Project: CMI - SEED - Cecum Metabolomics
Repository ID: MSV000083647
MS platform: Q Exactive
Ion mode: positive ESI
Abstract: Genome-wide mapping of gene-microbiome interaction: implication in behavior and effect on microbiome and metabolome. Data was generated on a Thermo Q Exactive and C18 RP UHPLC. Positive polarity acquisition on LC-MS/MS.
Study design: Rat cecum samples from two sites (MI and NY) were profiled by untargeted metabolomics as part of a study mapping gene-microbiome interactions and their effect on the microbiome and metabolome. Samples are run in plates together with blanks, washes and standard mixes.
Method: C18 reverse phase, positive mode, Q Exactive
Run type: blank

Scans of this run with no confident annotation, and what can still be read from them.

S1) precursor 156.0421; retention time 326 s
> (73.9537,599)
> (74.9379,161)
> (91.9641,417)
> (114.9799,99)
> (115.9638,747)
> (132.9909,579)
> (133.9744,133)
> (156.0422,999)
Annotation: Reads as inorganic or metal-containing ion. Estimated probability 0.80.

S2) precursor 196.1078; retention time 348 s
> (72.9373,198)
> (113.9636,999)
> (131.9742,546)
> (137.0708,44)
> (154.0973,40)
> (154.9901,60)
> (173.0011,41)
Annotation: Best ion formula, uncertain: C9H14N3O2+. This ion alone may not settle the call. Some main peaks are unassigned, so the spectrum may be mixed.

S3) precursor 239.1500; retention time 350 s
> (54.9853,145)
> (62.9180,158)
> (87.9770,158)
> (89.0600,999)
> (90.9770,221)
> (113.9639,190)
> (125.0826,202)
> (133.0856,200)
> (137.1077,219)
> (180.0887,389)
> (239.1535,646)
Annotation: No annotation.

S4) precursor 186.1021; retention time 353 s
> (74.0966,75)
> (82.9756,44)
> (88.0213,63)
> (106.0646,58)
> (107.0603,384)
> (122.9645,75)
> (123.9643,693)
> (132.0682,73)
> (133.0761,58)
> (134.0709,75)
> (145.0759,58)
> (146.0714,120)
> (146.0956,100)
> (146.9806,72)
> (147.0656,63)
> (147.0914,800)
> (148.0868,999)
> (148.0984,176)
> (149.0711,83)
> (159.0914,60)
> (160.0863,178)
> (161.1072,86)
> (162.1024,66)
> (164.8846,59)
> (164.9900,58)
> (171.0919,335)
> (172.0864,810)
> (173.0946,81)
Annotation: Best ion formula, uncertain: C11H12N3+. Possibly formed in the source. Estimated probability 0.66.
Peak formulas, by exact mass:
- 106.0646 C7H8N+ (C4H4N2 lost)
- 107.0603 C6H7N2+ (C5H5N lost)
- 133.0761 C8H9N2+ (C3H3N lost)
- 134.0709 C7H8N3+ (C4H4 lost)
- 145.0759 C9H9N2+ (C2H3N lost)
- 146.0714 C8H8N3+ (C3H4 lost)
- 146.0956 C10H12N+ (CN2 lost)
- 147.0914 C9H11N2+ (C2HN lost)
- 148.0868 C8H10N3+ (C3H2 lost)
- 159.0914 C10H11N2+ (HCN lost)
- 160.0863 C9H10N3+ (C2H2 lost)
- 172.0864 C10H10N3+ (CH2 lost)

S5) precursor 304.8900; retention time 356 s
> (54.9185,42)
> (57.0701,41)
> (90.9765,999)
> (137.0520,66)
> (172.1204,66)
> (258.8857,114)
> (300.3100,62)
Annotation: Reads as inorganic or metal-containing ion. A better scan would help confirm this. Estimated probability 0.78.

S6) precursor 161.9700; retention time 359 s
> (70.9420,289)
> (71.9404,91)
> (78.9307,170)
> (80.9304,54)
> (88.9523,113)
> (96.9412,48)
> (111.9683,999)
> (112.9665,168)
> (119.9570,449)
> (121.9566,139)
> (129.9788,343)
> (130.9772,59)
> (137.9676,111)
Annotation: Reads as inorganic or metal-containing ion. Estimated probability 0.80.

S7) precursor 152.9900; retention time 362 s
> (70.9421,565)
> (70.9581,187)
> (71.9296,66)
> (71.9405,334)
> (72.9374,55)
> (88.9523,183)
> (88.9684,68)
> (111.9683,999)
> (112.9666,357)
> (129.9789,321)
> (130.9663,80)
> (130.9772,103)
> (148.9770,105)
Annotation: Reads as inorganic or metal-containing ion. Estimated probability 0.80.

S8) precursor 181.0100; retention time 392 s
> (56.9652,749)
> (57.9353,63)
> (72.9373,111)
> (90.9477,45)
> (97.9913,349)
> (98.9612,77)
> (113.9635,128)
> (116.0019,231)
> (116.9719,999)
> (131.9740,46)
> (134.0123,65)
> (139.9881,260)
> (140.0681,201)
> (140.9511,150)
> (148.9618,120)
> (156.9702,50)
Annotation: Reads as inorganic or metal-containing ion. Estimated probability 0.80.

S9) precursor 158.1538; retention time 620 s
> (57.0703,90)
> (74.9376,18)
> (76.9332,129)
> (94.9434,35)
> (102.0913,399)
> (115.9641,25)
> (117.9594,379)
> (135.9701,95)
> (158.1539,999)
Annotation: Ion C9H20NO+, likely [M+H]+ of C9H19NO; structure open.

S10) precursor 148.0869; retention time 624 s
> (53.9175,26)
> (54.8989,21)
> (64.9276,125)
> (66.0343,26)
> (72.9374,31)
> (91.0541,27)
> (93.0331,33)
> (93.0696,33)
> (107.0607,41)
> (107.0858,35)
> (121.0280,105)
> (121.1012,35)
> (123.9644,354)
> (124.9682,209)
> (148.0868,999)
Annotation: Ion C8H10N3+, likely [M+H]+ of C8H9N3; structure open.

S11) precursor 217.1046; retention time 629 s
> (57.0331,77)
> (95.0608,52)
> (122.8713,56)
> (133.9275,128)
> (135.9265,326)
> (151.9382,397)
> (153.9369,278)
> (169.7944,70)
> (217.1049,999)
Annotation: Reads as inorganic or metal-containing ion. Estimated probability 0.80.

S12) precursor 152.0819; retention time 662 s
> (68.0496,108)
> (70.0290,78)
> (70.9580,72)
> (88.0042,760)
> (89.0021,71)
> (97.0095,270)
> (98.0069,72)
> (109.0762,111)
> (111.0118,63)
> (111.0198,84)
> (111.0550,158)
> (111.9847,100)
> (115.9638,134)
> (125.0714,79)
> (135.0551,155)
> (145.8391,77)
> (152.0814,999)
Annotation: Precursor loses NH3 to 135.0551, HCN to 125.0714, HNCO to 109.0762.

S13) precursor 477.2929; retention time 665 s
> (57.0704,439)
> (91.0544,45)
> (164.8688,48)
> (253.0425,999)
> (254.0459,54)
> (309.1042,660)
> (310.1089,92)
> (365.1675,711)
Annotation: Best ion formula, uncertain: C28H43FO3P+. Estimated probability 0.62.
Ranked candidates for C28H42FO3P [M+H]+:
- CC(C)(C)c1ccc(OP(=O)(F)Oc2ccc(C(C)(C)C)cc2C(C)(C)C)c(C(C)(C)C)c1 0.31
- not listed 0.69
Peak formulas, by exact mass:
- 57.0704 C4H9+
- 253.0425 C12H11FO3P+
- 309.1042 C16H19FO3P+ (C12H24 lost)
- 365.1675 C20H27FO3P+ (C8H16 lost)
